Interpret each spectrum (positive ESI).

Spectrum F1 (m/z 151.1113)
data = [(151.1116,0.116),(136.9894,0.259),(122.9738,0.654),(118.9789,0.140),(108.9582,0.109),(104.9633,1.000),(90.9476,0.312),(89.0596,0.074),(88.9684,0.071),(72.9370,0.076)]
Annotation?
Tentative composition C10H15O+. Some main peaks are unassigned, so the spectrum may be mixed. It comes off at 14 s.

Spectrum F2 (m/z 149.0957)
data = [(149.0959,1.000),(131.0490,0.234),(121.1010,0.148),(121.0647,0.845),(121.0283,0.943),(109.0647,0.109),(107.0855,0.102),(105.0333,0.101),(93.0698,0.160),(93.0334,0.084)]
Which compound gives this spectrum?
Ion formula C10H13O+; adduct and structure open. Estimated probability 1.00. It comes off at 37 s.
Fragment ions: 93.0334: C6H5O+ loss of C4H8; 93.0698: C7H9+ loss of C3H4O; 105.0333: C7H5O+ loss of C3H8; 107.0855: C8H11+ loss of C2H2O; 109.0647: C7H9O+ loss of C3H4; 121.0647: C8H9O+ loss of C2H4; 121.1010: C9H13+ loss of CO; 149.0959: C10H13O+ (precursor)

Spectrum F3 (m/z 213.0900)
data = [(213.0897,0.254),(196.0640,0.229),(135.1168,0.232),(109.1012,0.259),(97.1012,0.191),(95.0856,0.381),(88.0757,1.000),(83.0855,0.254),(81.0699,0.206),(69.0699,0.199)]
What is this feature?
Neutral losses: NH3 to 196.0640. Fragments with one fitting formula: 135.1168 C10H15+, 109.1012 C8H13+, 95.0856 C7H11+, 88.0757 C4H10NO+, 83.0855 C6H11+, 81.0699 C6H9+, 69.0699 C5H9+. It comes off at 65 s.

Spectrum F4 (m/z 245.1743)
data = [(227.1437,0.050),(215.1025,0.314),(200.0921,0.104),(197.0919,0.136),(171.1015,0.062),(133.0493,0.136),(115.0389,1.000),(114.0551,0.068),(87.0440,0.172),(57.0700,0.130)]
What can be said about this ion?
Tentative composition C13H25O4+. Estimated probability 0.64. It comes off at 90 s.
Fragment ions: 57.0700: C4H9+ loss of C9H16O4; 87.0440: C4H7O2+ loss of C9H18O2; 115.0389: C5H7O3+ loss of C8H18O; 133.0493: C5H9O4+ loss of C8H16; 171.1015: C9H15O3+ loss of C4H10O

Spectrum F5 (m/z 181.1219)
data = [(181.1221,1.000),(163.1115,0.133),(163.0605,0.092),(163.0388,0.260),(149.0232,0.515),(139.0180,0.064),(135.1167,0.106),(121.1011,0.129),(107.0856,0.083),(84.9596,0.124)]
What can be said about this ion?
Likely formula C11H16O2 ([M+H]+, ion C11H17O2+). It comes off at 95 s.

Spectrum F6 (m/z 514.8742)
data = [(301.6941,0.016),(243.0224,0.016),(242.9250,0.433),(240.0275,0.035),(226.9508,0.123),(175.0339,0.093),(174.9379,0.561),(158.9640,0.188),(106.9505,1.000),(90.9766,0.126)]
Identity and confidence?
Reads as inorganic or metal-containing ion. Estimated probability 0.80. It comes off at 109 s.

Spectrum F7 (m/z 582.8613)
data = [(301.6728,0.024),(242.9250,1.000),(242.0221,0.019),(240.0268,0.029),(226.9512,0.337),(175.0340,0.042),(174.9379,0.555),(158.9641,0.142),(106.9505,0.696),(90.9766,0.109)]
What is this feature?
Reads as inorganic or metal-containing ion. Estimated probability 0.80. It comes off at 110 s.

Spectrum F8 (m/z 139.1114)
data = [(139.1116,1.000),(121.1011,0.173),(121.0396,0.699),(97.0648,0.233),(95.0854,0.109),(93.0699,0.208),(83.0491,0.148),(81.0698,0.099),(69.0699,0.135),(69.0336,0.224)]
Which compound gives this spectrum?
Ion formula C9H15O+; adduct and structure open. Estimated probability 1.00. It comes off at 136 s.
Fragment ions: 69.0336: C4H5O+ loss of C5H10; 69.0699: C5H9+ loss of C4H6O; 81.0698: C6H9+ loss of C3H6O; 83.0491: C5H7O+ loss of C4H8; 93.0699: C7H9+ loss of C2H6O; 95.0854: C7H11+ loss of C2H4O; 97.0648: C6H9O+ loss of C3H6; 121.1011: C9H13+ loss of H2O; 139.1116: C9H15O+ (precursor)

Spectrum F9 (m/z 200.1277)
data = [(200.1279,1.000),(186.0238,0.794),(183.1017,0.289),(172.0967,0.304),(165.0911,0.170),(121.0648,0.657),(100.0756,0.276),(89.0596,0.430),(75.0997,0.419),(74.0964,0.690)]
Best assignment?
Ion formula C10H18NO3+; adduct and structure open. Class: Phenol ethers. Estimated probability 0.99. It comes off at 190 s.
Fragment ions: 89.0596: C4H9O2+ loss of C6H9NO; 121.0648: C8H9O+ loss of C2H9NO2; 165.0911: C10H13O2+ loss of H2O + NH3; 172.0967: C8H14NO3+ loss of C2H4; 183.1017: C10H15O3+ loss of NH3; 200.1279: C10H18NO3+ (precursor)

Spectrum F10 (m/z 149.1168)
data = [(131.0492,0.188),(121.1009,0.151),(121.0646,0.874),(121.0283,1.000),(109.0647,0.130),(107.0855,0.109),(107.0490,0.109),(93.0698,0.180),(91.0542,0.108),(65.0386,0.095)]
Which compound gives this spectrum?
Unknown. It comes off at 202 s.

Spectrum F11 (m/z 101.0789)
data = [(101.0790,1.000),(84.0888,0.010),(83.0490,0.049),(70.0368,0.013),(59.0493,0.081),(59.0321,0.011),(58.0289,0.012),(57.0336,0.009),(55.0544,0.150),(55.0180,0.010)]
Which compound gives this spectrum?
Unknown. It comes off at 229 s.

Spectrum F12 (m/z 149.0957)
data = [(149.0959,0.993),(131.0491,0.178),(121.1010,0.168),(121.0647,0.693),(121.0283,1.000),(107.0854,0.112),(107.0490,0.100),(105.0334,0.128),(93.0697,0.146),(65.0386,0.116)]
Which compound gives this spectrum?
Ion formula C10H13O+; adduct and structure open. Estimated probability 1.00. It comes off at 314 s.
Fragment ions: 65.0386: C5H5+ loss of C5H8O; 93.0697: C7H9+ loss of C3H4O; 105.0334: C7H5O+ loss of C3H8; 107.0490: C7H7O+ loss of C3H6; 107.0854: C8H11+ loss of C2H2O; 121.0647: C8H9O+ loss of C2H4; 121.1010: C9H13+ loss of CO; 149.0959: C10H13O+ (precursor)

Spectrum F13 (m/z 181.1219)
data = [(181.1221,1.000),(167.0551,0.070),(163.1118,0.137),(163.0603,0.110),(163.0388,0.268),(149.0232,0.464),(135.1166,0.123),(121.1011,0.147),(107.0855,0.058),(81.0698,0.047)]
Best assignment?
Ion formula C11H17O2+; adduct and structure open. It comes off at 406 s.

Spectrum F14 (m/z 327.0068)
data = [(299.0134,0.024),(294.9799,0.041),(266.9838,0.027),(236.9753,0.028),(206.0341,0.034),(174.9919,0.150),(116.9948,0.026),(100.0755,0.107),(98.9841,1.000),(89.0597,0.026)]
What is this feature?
Tentative composition C9H19Cl3O4P+. This spectrum alone may not be enough to confirm it. Estimated probability 0.57. It comes off at 486 s.
Fragment ions: 294.9799: C8H15Cl3O3P+ loss of CH4O

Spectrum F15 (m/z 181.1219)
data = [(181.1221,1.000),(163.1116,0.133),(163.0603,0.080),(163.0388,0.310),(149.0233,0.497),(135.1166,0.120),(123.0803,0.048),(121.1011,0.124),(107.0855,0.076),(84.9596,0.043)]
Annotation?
Ion formula C11H17O2+; adduct and structure open. It comes off at 496 s.

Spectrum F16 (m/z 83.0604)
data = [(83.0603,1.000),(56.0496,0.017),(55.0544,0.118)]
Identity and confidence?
Likely formula C4H6N2 ([M+H]+, ion C4H7N2+). It comes off at 497 s.

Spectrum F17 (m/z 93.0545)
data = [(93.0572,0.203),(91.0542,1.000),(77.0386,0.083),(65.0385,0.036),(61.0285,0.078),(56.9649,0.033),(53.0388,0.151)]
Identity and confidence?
Likely formula C3H8O3 ([M+H]+, ion C3H9O3+). It comes off at 506 s.

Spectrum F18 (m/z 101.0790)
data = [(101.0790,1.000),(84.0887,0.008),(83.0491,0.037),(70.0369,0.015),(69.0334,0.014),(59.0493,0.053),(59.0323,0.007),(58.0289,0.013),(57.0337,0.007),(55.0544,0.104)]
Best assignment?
Neutral losses: CH5N to 70.0369. It comes off at 515 s.

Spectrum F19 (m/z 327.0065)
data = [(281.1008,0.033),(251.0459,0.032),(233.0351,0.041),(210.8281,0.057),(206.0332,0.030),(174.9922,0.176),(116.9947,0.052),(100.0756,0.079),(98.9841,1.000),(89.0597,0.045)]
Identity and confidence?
Tentative composition C9H19Cl3O4P+. This spectrum alone may not be enough to confirm it. Estimated probability 0.55. It comes off at 556 s.

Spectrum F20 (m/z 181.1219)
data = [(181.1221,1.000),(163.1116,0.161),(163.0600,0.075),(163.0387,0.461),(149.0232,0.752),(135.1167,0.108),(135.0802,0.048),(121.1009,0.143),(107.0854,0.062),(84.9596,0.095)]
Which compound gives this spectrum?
Ion formula C11H17O2+; adduct and structure open. It comes off at 576 s.

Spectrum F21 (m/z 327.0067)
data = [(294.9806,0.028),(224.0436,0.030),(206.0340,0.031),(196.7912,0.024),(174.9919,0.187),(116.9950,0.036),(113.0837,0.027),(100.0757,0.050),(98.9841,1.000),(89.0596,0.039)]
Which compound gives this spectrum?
Tentative composition C9H19Cl3O4P+. This spectrum alone may not be enough to confirm it. Estimated probability 0.70. It comes off at 591 s.

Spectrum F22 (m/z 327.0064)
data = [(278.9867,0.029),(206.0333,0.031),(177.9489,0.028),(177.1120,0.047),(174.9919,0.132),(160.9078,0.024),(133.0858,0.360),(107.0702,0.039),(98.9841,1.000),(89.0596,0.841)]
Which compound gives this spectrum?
Ion formula C9H19Cl3O4P+; adduct and structure open. It comes off at 663 s.

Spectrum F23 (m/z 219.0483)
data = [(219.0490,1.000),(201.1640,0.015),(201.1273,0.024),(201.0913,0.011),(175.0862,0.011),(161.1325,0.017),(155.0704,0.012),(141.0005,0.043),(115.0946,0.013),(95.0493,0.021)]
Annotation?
[M+H]+ of C12H10O2S, probably Diphenylsulfone, O=S(=O)(c1ccccc1)c1ccccc1. It comes off at 664 s.

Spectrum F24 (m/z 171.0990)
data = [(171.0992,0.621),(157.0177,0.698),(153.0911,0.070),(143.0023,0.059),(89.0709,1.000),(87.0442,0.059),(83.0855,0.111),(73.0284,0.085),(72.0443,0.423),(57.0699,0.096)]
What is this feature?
Fragments with one fitting formula: 57.0699 C4H9+. It comes off at 665 s.

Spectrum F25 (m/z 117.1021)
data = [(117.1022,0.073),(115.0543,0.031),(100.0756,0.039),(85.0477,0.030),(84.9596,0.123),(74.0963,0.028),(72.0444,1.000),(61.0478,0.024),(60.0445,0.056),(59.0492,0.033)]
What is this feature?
Tentatively 1,1-diethylurea, CCN(CC)C(N)=O or a related isomer (C5H12N2O, [M+H]+). Class: Organic carbonic acids and derivatives. Estimated probability 0.51. It comes off at 666 s.
Candidates for C5H12N2O [M+H]+, with the chance of each: 1,1-diethylurea, CCN(CC)C(N)=O: 0.40; none of these: 0.60
Fragment ions: 60.0445: C2H6NO+ loss of C3H7N; 72.0444: C3H6NO+ loss of C2H7N; 117.1022: C5H13N2O+ (precursor)

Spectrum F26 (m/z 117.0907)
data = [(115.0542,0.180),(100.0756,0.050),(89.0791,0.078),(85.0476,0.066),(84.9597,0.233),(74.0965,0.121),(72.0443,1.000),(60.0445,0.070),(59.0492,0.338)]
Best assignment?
Likely formula C6H12O2 ([M+H]+, ion C6H13O2+). Some main peaks are unassigned, so the spectrum may be mixed. It comes off at 684 s.

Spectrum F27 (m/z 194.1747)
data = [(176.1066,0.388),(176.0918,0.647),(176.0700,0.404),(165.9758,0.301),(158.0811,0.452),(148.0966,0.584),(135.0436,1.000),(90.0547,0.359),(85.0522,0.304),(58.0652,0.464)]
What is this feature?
Unknown. It comes off at 684 s.

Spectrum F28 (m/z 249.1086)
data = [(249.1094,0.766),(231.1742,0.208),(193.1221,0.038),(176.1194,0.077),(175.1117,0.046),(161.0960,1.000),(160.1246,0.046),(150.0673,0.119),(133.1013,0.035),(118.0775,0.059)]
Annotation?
Likely formula C12H18O4 ([M+Na]+, ion C12H18NaO4+). Another ion of the same compound would help confirm this. Estimated probability 0.73. It comes off at 688 s.
Fragment ions: 150.0673: C9H10O2+•; 161.0960: C11H13O+ loss of CH5NaO3; 175.1117: C12H15O+ loss of H3NaO3; 249.1094: C12H18NaO4+ (precursor)

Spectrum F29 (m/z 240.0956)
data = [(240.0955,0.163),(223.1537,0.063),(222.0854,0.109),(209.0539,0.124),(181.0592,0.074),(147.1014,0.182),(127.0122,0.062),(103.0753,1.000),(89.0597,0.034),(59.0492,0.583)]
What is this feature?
Tentative composition C13H17ClNO+. The selected precursor is its M+2 isotope peak. It comes off at 716 s.

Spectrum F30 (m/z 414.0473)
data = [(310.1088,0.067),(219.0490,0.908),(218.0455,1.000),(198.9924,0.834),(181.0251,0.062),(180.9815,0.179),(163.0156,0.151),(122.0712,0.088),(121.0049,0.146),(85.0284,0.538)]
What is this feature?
Ion formula C12H23Cl3NO8+; adduct and structure open. Class: Organooxygen compounds. Estimated probability 0.99. It comes off at 722 s.
Fragment ions: 85.0284: C4H5O2+; 121.0049: C4H6ClO2+; 163.0156: C6H8ClO3+; 180.9815: C6H7Cl2O2+; 181.0251: C6H10ClO4+; 198.9924: C6H9Cl2O3+; 219.0490: C8H11O7+ loss of C4H12Cl3NO

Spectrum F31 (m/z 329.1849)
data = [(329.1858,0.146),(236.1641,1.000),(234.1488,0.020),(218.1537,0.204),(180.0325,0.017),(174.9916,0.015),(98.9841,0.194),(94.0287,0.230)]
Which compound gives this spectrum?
Likely formula C19H24N2O3 ([M+H]+, ion C19H25N2O3+). Estimated probability 0.79. It comes off at 735 s.
Fragment ions: 94.0287: C5H4NO+; 218.1537: C14H20NO+ loss of C5H5NO2; 236.1641: C14H22NO2+ loss of C5H3NO; 329.1858: C19H25N2O3+ (precursor)

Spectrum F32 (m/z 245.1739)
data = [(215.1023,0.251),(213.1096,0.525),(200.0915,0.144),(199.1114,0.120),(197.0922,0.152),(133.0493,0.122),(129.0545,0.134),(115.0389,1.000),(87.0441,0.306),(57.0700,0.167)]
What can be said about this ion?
Tentative composition C13H25O4+. Estimated probability 0.64. It comes off at 753 s.
Fragment ions: 57.0700: C4H9+ loss of C9H16O4; 87.0441: C4H7O2+ loss of C9H18O2; 115.0389: C5H7O3+ loss of C8H18O; 129.0545: C6H9O3+ loss of C7H16O; 133.0493: C5H9O4+ loss of C8H16

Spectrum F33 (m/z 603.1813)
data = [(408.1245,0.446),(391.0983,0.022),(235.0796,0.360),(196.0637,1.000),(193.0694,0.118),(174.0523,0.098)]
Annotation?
Ranked ion formulas (unconfirmed): C28H31N2O13+ (100% of fragment height). It comes off at 767 s.

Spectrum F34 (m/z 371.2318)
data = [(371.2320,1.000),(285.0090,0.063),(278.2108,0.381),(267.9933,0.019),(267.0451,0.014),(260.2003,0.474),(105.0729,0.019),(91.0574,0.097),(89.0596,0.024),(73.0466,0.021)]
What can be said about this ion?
Fragments with one fitting formula: 89.0596 C4H9O2+. Ranked ion formulas (unconfirmed): C22H31N2O3+ (51% of fragment height). It comes off at 785 s.

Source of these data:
Acquired on: Q Exactive HF
Preparation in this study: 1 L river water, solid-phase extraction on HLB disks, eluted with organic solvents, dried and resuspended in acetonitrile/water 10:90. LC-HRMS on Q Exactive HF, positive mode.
Method: LC-HRMS Q Exactive HF, positive mode
Material: river surface water
Extract: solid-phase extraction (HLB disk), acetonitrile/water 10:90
Setting: river, Luxembourg monitoring
Title: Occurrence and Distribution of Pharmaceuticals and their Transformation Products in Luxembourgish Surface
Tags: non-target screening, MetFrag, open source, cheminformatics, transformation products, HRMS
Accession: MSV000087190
